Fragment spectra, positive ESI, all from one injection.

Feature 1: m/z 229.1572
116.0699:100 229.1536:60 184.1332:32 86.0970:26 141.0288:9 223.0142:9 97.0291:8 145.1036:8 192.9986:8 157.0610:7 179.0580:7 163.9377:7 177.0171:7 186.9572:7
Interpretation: No confident formula. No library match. Retention time: 1.5 min.

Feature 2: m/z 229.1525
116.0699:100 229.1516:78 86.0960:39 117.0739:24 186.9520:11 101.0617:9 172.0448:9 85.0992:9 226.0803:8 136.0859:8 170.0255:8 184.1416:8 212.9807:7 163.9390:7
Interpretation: Small ions: 116.0699 C5H10NO2+, 86.0960 C5H12N+. Possible markers: 86.0960 (leucine or isoleucine immonium). No confident formula. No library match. Retention time: 1.5 min.

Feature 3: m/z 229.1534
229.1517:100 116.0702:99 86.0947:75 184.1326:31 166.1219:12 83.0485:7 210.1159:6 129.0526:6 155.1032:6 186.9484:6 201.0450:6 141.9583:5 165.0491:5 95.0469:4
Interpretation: Losses from the precursor: CH3NO to 184.1326. Small ions: 116.0702 C5H10NO2+. No confident formula. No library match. Retention time: 1.6 min.

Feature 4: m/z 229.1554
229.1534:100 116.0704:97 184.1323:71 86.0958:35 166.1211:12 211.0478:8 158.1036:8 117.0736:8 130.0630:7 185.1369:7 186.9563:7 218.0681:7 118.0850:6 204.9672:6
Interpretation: Ion C11H21N2O3+, likely [M+H]+ of C11H20N2O3; structure open. Class: Carboxylic acids and derivatives. This scan alone may not settle the call. (p = 0.77). Retention time: 1.6 min.

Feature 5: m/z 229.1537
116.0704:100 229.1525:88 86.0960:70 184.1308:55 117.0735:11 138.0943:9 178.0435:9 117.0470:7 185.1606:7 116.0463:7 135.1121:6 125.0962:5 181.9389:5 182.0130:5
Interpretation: Small ions: 135.1121 C5H15N2O2+, 116.0704 C5H10NO2+, 86.0960 C5H12N+. Possible markers: 86.0960 (leucine or isoleucine immonium). No confident formula. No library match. Retention time: 1.6 min.

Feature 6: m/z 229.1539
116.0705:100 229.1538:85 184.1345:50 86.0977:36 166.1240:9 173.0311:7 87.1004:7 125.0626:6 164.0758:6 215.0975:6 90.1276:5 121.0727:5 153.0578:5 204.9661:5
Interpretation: Ion C11H21N2O3+, likely [M+H]+ of C11H20N2O3; structure open. Class: Carboxylic acids and derivatives. This scan alone may not settle the call. (p = 0.87). Retention time: 1.7 min.
Chance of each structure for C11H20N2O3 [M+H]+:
  6% H-Ile-Pro-OH, CCC(C)C(N)C(=O)N1CCCC1C(=O)O
  5% Leucylproline, CC(C)CC(N)C(=O)N1CCCC1C(=O)O
  89% other

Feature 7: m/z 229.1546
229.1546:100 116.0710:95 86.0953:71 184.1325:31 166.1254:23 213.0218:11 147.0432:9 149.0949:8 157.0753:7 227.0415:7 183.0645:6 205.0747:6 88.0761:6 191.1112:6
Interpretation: Losses from the precursor: CH3NO to 184.1325. Ion C11H21N2O3+, likely [M+H]+ of C11H20N2O3; structure open. Class: Carboxylic acids and derivatives. (p = 0.90). Retention time: 1.7 min.
Chance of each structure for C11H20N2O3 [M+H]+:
  14% H-Ile-Pro-OH, CCC(C)C(N)C(=O)N1CCCC1C(=O)O
  13% Leucylproline, CC(C)CC(N)C(=O)N1CCCC1C(=O)O
  73% other

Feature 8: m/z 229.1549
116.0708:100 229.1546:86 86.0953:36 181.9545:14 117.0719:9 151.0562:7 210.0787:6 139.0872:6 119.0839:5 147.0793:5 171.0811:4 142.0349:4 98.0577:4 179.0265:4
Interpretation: Ion C11H21N2O3+, likely [M+H]+ of C11H20N2O3; structure open. Class: Carboxylic acids and derivatives. This scan alone may not settle the call. (p = 0.92). Retention time: 1.8 min.
Chance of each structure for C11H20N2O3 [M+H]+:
  8% H-Ile-Pro-OH, CCC(C)C(N)C(=O)N1CCCC1C(=O)O
  5% Leucylproline, CC(C)CC(N)C(=O)N1CCCC1C(=O)O
  87% other

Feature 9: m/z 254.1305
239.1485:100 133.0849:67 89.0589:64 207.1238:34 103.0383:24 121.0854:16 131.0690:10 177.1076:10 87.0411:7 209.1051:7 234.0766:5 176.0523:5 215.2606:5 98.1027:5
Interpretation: No confident formula. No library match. Retention time: 1.8 min.

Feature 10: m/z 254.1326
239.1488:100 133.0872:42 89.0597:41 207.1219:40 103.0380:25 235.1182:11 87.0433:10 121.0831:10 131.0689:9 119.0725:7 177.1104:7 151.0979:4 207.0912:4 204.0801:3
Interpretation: Likely magnesium adduct ion: MgC8H21N3O3Na+. (p = 0.52). Retention time: 1.8 min.

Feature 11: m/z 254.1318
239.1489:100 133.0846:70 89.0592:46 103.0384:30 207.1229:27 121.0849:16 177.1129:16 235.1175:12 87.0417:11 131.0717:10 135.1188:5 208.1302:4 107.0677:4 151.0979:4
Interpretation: No confident formula. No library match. Retention time: 1.8 min.

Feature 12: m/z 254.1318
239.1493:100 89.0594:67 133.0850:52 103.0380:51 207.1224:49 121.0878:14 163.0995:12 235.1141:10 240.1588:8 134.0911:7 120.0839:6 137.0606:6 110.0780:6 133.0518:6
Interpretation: Likely magnesium adduct ion: MgC8H21N3O3Na+. (p = 0.52). Retention time: 1.8 min.

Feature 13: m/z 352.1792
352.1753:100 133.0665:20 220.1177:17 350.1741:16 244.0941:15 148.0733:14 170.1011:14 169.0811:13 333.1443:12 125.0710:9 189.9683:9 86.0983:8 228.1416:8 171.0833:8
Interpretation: Small ions: 125.0710 C6H9N2O+. No confident formula. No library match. Retention time: 1.9 min.

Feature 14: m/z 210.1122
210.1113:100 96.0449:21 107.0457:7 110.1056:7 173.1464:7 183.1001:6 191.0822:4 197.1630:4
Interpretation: Losses from the precursor: HCN to 183.1001. Ion C11H16NO3+, likely [M+H]+ of C11H15NO3; structure open. Retention time: 1.9 min.

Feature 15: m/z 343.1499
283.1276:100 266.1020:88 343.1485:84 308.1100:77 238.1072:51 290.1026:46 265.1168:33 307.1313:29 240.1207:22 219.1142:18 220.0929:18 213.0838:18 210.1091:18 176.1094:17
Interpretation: Losses from the precursor: C2H4O2 to 283.1276. Main product ions: 283.1276 C13H19N2O5+, 266.1020 C13H16NO5+, 238.1072 C12H16NO4+. Ion formula probably C15H23N2O7+. (p = 0.58). Retention time: 1.9 min.

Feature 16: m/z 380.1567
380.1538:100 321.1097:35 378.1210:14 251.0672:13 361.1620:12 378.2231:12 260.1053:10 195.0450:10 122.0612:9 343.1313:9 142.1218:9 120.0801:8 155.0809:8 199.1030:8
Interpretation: Small ions: 155.0809 C7H11N2O2+, 120.0801 C8H10N+. Possible markers: 120.0801 (phenylalanine immonium). No confident formula. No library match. Retention time: 1.9 min.

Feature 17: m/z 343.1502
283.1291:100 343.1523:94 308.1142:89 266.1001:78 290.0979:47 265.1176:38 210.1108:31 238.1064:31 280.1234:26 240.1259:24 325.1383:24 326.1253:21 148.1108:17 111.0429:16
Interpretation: Losses from the precursor: H2O to 325.1383, C2H4O2 to 283.1291. No confident formula. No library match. Retention time: 2.0 min.

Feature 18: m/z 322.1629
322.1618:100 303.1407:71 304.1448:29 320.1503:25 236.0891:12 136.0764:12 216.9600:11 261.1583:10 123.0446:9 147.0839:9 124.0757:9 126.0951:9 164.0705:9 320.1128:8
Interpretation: Small ions: 124.0757 C7H10NO+. No confident formula. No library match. Retention time: 2.0 min.

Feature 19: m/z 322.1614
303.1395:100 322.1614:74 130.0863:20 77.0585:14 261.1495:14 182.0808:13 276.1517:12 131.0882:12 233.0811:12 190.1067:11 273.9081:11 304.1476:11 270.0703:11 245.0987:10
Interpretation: Small ions: 130.0863 C6H12NO2+. No confident formula. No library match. Retention time: 2.0 min.

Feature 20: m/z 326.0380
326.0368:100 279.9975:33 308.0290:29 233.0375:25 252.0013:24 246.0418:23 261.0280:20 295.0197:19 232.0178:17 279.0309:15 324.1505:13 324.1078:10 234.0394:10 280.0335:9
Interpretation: Losses from the precursor: CH2O2 to 280.0335. Ion formula probably C11H12N5O3S2+. This scan alone may not settle the call. Retention time: 2.0 min.

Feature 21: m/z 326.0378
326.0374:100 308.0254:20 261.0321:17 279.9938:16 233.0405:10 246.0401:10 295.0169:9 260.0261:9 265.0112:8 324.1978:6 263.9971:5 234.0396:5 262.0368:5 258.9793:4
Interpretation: Ion formula probably C11H12N5O3S2+. Retention time: 2.0 min.

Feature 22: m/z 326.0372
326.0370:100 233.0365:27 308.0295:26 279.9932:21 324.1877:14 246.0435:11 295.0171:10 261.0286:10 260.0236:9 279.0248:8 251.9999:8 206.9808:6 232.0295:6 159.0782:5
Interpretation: Likely Urothion, CSc1c(C(O)CO)sc2nc3nc(N)[nH]c(=O)c3nc12 (C11H11N5O3S2, [M+H]+). Retention time: 2.0 min.

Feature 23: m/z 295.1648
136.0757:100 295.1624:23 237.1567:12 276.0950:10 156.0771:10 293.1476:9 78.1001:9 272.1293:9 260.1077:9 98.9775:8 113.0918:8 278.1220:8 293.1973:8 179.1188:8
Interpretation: Ion formula probably C15H23N2O4+. Class: Carboxylic acids and derivatives. (p = 0.63). Retention time: 2.0 min.

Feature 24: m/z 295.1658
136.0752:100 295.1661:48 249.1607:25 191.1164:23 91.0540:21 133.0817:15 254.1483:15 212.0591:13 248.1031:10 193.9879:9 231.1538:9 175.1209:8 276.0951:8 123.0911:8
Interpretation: Losses from the precursor: CH2O2 to 249.1607. Tentatively H-Tyr-Ile-OH, CCC(C)C(NC(=O)C(N)Cc1ccc(O)cc1)C(=O)O or a related isomer (C15H22N2O4, [M+H]+). Class: Carboxylic acids and derivatives. This scan alone may not settle the call. (p = 0.54). Retention time: 2.0 min.
Chance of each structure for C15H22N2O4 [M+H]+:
  13% H-Tyr-Leu-OH, CC(C)CC(NC(=O)C(N)Cc1ccc(O)cc1)C(=O)O
  4% H-Tyr-Ile-OH, CCC(C)C(NC(=O)C(N)Cc1ccc(O)cc1)C(=O)O
  83% other

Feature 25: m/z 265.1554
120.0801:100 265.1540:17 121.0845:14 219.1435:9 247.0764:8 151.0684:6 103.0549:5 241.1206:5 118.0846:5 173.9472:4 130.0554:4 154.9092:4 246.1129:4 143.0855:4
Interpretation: Ion C14H21N2O3+, likely [M+H]+ of C14H20N2O3; structure open. This scan alone may not settle the call. (p = 0.81). Retention time: 2.1 min.
Chance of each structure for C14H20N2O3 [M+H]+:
  15% Phenylalanylvaline, CC(C)C(NC(=O)C(N)Cc1ccccc1)C(=O)O
  85% other

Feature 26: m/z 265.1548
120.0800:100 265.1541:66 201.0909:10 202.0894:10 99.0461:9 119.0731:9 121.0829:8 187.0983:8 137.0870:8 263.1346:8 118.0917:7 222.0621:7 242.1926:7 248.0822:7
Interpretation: Fragment formulas: 201.0909 C13H13O2+, 120.0800 C8H10N+. Ion C14H21N2O3+, likely [M+H]+ of C14H20N2O3; structure open. Class: Carboxylic acids and derivatives. (p = 0.83). Retention time: 2.1 min.

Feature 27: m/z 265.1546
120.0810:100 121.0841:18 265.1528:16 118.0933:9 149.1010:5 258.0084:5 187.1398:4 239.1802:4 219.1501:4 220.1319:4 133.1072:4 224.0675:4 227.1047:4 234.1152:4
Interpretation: Tentatively Phenylalanylvaline, CC(C)C(NC(=O)C(N)Cc1ccccc1)C(=O)O or a related isomer (C14H20N2O3, [M+H]+). Class: Carboxylic acids and derivatives. (p = 0.58). Retention time: 2.1 min.
Chance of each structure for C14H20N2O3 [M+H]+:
  31% Phenylalanylvaline, CC(C)C(NC(=O)C(N)Cc1ccccc1)C(=O)O
  69% other

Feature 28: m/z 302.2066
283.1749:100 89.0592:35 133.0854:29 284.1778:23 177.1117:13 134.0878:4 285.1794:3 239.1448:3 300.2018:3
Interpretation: Likely magnesium adduct ion: MgC16H31O2Na+. (p = 0.53). Retention time: 2.1 min.

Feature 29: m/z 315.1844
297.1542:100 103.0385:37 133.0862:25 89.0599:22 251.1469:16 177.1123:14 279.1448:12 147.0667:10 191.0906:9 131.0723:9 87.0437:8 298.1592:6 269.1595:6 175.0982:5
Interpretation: Likely magnesium adduct ion: MgC15H31O3S+. (p = 0.50). Retention time: 2.1 min.

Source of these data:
Sample origin: Homo sapiens
Mass spectrometer: maXis
Study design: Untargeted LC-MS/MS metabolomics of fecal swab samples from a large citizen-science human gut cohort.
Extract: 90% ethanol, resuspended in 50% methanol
Material: feces
Title: AmericanGut3K dataset
MassIVE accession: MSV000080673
